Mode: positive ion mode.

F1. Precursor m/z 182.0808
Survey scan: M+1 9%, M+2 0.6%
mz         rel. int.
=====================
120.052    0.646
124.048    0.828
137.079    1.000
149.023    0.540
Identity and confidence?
The ion is C9H12NO3+. A better scan would help confirm this. Some main peaks are unassigned, so the spectrum may be mixed. Retention 7.5 min. Collision energy 50.

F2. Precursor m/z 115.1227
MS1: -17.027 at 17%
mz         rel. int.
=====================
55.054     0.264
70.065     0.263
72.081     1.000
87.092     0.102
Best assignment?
Ion C6H15N2+, likely [M+H]+ of C6H14N2; structure open. (p = 0.74). Retention 7.6 min. Collision energy 50.
Fragment ions: 55.054: C4H7+ (C2H8N2 lost); 70.065: C4H8N+ (C2H7N lost); 72.081: C4H10N+ (C2H5N lost); 87.092: C4H11N2+ (C2H4 lost)
Structure candidates for C6H14N2 [M+H]+, most likely first: 2,4,5-trimethylimidazolidine, CC1NC(C)C(C)N1 (0.05); 2-methyl-1,3-diazepane, CC1NCCCCN1 (0.04); N'-ethenylbutane-1,4-diamine, C=CNCCCCN (0.04); 2-(aziridin-1-yl)-2-methylpropan-1-amine, CC(C)(CN)N1CC1 (0.03); something else (0.84)

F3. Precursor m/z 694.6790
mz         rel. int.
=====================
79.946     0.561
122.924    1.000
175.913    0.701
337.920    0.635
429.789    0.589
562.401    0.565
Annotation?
Reads as inorganic or metal-containing ion. (p = 0.65). Retention 7.6 min. Collision energy 50.

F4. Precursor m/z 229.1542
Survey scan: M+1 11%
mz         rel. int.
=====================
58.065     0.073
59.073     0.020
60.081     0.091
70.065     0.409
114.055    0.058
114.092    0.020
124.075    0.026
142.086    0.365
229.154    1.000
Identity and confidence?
[M]+ of C11H21N2O3; best candidate, uncertain: Tmap, CC(C(=O)N1CCCC1C(=O)[O-])[N+](C)(C)C. Class: Carboxylic acids and derivatives. (p = 0.69). Retention 7.6 min. Collision energy 50.
Fragment ions: 58.065: C3H8N+ (C8H13NO3 lost); 60.081: C3H10N+ (C8H11NO3 lost); 70.065: C4H8N+ (C7H13NO3 lost); 114.055: C5H8NO2+ (C6H13NO lost); 114.092: C6H12NO+ (C5H9NO2 lost); 124.075: C7H10NO+ (C4H11NO2 lost); 142.086: C7H12NO2+ (C4H9NO lost); 229.154: C11H21N2O3+ precursor
Structure candidates for C11H20N2O3 [M]+, most likely first: Tmap, CC(C(=O)N1CCCC1C(=O)[O-])[N+](C)(C)C (0.69); something else (0.31)

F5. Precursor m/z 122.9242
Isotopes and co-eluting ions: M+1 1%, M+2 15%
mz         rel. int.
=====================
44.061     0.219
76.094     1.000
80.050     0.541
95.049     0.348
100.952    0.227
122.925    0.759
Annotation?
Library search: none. No formula scored well. Retention 7.6 min. Collision energy 50.

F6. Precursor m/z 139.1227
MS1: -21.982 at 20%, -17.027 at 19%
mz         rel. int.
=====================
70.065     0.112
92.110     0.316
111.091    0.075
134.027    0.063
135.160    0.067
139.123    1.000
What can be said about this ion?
Best ion formula, uncertain: C8H15N2+. Retention 7.6 min. Collision energy 50.

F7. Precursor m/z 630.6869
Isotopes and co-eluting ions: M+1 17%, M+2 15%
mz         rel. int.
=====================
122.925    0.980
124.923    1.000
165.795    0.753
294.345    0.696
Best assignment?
Reads as inorganic or metal-containing ion. (p = 0.65). Retention 7.6 min. Collision energy 50.

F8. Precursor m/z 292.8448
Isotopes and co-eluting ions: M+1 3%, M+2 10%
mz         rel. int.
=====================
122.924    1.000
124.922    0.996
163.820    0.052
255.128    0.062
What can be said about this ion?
Reads as inorganic or metal-containing ion. (p = 0.65). Retention 7.6 min. Collision energy 50.

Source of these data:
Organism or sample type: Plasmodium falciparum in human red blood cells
Acquired on: Thermo Orbitrap Exploris 240
Time: 12 h
Health: infected
Strain: PfD7-GFP
Dose: 41 µM
Material: red blood cells
Sample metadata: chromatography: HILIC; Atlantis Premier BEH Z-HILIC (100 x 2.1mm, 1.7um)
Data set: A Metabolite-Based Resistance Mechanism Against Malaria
